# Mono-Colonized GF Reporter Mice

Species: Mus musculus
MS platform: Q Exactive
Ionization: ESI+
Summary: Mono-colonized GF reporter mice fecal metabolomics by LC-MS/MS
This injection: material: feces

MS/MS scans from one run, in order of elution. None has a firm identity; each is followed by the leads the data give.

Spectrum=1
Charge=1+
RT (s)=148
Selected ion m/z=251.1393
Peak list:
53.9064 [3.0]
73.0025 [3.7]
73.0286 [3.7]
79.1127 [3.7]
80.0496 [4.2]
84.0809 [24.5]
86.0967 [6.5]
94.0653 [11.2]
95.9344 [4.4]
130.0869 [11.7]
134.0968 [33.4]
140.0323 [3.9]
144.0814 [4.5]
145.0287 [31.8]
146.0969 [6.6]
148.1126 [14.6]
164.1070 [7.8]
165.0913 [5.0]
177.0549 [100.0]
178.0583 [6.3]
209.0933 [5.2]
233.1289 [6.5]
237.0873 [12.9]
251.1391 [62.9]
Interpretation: [M+H]+ of C13H18N2O3; best candidate, uncertain: COc1cc(C=CC(=O)NCCCN)ccc1O. (p = 0.61).
Possible structures for C13H18N2O3 [M+H]+ (probability): COc1cc(C=CC(=O)NCCCN)ccc1O 61%; none of these 39%

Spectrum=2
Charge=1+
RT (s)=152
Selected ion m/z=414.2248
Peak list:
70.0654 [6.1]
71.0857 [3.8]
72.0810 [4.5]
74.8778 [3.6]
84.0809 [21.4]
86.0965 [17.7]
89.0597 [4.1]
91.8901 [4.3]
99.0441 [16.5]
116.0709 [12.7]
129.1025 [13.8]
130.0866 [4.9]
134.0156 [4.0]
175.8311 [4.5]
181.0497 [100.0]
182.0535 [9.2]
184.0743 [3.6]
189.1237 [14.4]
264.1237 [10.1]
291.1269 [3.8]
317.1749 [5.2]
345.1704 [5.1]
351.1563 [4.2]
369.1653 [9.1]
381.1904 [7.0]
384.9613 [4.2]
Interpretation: A weak lead: LPC 9:0;O, C17H36NO8P, [M+H]+. This scan alone may not settle the call. (p = 0.77)

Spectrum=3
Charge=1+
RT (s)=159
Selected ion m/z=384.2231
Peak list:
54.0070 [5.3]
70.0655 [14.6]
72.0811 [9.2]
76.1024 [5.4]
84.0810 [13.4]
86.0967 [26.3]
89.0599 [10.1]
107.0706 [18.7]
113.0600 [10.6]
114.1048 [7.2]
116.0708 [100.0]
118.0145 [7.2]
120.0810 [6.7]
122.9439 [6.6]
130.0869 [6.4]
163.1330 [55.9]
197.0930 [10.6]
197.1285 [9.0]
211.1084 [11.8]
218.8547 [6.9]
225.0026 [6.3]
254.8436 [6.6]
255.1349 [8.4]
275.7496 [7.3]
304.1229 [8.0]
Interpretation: By mass alone: 163.1330 C8H19O3+, 116.0708 C5H10NO2+, 107.0706 C4H11O3+, 86.0967 C5H12N+, 70.0655 C4H8N+. Candidate ion formulas, none certain: C16H34NO9+ (69% of fragment height).

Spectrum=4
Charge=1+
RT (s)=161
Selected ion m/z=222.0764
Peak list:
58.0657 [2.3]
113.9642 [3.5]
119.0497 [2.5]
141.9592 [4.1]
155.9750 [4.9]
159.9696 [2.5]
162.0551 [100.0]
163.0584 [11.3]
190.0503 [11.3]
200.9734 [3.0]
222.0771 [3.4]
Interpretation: Mass differences fit CH4O to 190.0503, C2H4O2 to 162.0551. Likely formula C11H11NO4 ([M+H]+, ion C11H12NO4+). (p = 0.86)

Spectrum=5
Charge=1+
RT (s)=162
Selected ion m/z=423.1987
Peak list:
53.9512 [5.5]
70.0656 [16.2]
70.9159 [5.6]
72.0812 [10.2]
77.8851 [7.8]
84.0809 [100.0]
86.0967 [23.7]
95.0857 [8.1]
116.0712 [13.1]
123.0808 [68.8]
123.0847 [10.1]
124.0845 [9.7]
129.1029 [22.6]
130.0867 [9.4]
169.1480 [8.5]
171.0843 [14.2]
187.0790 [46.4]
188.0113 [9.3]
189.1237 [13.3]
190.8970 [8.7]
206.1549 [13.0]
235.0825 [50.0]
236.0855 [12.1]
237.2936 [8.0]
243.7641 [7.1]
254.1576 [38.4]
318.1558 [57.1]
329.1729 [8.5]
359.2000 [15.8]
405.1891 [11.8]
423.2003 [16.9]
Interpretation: Mass differences fit H2O to 405.1891. Likely formula C18H34N2O5S2 ([M+H]+, ion C18H35N2O5S2+). Class: Carboxylic acids and derivatives. (p = 0.78)

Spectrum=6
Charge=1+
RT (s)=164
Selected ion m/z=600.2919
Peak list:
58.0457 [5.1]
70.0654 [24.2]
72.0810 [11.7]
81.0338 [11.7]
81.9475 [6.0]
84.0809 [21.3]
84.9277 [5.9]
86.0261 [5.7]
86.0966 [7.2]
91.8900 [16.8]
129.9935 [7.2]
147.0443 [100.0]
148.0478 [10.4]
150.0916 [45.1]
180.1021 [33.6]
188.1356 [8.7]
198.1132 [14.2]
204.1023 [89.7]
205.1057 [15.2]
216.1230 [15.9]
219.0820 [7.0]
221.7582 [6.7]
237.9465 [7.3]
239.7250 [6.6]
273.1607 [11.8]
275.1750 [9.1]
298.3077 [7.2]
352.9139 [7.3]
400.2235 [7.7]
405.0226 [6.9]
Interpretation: Peaks explained: 204.1023 C12H14NO2+, 150.0916 C9H12NO+, 147.0443 C9H7O2+. Likely formula C31H41N3O9 ([M+H]+, ion C31H42N3O9+). (p = 0.85)

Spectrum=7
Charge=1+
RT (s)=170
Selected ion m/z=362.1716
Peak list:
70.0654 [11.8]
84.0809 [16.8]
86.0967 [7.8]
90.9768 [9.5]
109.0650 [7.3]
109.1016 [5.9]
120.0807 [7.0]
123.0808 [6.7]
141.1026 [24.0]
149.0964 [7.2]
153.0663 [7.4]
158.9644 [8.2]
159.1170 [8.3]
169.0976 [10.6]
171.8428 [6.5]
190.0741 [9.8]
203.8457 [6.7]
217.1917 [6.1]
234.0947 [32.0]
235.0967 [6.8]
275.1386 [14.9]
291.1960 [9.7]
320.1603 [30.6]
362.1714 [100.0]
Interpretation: Mass differences fit C2H2O to 320.1603. By mass alone: 159.1170 C12H15+, 120.0807 C8H10N+, 86.0967 C5H12N+, 84.0809 C5H10N+, 70.0654 C4H8N+.

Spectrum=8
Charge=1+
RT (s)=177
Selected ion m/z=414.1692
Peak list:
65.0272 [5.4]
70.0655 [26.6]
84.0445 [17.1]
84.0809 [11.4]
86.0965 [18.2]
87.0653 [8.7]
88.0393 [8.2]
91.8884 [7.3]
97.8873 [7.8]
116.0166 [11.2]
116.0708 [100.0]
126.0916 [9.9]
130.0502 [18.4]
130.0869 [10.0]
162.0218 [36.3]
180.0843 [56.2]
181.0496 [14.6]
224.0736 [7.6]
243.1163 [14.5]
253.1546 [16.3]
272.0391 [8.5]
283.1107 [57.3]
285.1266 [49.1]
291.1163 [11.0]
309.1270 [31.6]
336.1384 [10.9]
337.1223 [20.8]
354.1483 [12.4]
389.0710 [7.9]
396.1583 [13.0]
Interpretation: Mass differences fit H2O to 396.1583, C2H4O2 to 354.1483, C5H7NO3 to 285.1266. Best ion formula, uncertain: C18H28N3O6S+. (p = 0.63)

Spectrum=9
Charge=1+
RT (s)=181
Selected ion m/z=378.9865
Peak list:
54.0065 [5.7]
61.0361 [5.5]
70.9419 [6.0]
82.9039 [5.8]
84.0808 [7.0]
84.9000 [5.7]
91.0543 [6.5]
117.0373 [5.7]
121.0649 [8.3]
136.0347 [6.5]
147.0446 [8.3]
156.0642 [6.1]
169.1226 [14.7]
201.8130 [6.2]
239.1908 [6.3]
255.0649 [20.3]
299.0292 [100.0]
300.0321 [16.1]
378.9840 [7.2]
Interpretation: Mass differences fit SO3 to 299.0292. By mass alone: 91.0543 C7H7+, 84.0808 C5H10N+.

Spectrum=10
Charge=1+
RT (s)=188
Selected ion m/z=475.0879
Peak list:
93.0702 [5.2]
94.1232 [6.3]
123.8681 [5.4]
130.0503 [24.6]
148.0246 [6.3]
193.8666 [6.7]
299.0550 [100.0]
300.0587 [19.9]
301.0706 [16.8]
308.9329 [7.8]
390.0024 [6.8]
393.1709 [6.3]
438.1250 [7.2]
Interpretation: Mass differences fit C6H8O6 to 299.0550. By mass alone: 130.0503 C5H8NO3+, 93.0702 C7H9+.

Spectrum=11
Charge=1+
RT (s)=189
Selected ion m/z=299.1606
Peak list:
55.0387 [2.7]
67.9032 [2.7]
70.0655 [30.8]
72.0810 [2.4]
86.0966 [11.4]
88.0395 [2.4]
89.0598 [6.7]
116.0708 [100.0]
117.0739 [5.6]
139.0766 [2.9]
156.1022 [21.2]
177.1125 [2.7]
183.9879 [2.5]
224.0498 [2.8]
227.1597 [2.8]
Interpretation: Fragment formulas: 156.1022 C8H14NO2+, 116.0708 C5H10NO2+, 89.0598 C4H9O2+, 86.0966 C5H12N+, 70.0655 C4H8N+. Tentatively CCC(C)C(NC(=O)C1CO1)C(=O)N1CCCC1C(=O)O or a related isomer (C14H22N2O5, [M+H]+). Class: Carboxylic acids and derivatives. (p = 0.52).
Possible structures for C14H22N2O5 [M+H]+ (probability): CCC(C)C(NC(=O)C1CO1)C(=O)N1CCCC1C(=O)O 17%; CCC(C)C(NC(=O)C(C)=O)C(=O)N1CCCC1C(=O)O (in silico) 3%; none of these 80%

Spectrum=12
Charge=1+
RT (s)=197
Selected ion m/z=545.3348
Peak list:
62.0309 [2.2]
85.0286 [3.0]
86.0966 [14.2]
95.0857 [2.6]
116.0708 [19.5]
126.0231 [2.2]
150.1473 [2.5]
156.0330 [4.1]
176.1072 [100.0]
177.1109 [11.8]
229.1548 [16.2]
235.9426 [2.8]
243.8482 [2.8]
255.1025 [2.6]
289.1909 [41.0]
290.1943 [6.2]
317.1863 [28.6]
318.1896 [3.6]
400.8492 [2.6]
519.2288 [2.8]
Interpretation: Likely formula C29H44N4O6 ([M+H]+, ion C29H45N4O6+). (p = 0.78)

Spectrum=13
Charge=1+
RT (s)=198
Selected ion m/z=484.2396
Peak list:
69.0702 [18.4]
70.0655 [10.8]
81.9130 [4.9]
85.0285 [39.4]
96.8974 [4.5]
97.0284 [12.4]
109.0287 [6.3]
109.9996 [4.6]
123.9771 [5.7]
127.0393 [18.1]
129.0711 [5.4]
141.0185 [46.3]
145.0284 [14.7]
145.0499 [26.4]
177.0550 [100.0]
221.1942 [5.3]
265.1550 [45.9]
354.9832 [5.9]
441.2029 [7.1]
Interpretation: By mass alone: 129.0711 C10H9+, 85.0285 C4H5O2+, 70.0655 C4H8N+, 69.0702 C5H9+.

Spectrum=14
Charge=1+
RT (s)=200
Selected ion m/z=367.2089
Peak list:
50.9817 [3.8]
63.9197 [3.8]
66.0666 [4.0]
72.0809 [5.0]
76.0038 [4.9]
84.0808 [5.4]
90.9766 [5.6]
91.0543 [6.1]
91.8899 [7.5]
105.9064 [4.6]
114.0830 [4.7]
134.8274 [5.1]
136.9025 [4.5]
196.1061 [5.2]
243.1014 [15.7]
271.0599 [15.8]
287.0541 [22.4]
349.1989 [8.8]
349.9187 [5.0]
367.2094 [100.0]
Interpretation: Mass differences fit H2O to 349.1989. By mass alone: 91.0543 C7H7+, 84.0808 C5H10N+, 72.0809 C4H10N+.

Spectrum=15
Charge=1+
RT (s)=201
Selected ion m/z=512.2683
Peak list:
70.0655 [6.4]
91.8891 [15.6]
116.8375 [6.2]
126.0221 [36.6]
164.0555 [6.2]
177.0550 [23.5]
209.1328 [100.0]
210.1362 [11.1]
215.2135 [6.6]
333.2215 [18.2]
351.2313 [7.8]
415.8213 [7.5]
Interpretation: Best ion formula, uncertain: C26H42NO7S+. Another ion of the same compound would help confirm this. (p = 0.71)

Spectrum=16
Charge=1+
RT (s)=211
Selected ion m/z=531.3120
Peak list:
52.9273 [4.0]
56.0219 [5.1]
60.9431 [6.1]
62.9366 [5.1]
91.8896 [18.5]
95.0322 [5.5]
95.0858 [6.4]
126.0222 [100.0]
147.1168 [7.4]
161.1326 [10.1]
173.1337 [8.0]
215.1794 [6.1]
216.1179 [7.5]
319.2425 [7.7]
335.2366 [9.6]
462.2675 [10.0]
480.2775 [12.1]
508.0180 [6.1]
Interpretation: Best ion formula, uncertain: C26H47N2O7S+. Class: Steroids and steroid derivatives. (p = 0.74).
Possible structures for C26H43NO7S [M+NH4]+ (probability): 7-oxo-taurodeoxycholate, CC(CCC(=O)NCCS(=O)(=O)O)C1CCC2C3C(=O)CC4CC(O)CCC4(C)C3CC(O)C12C 13%; none of these 87%
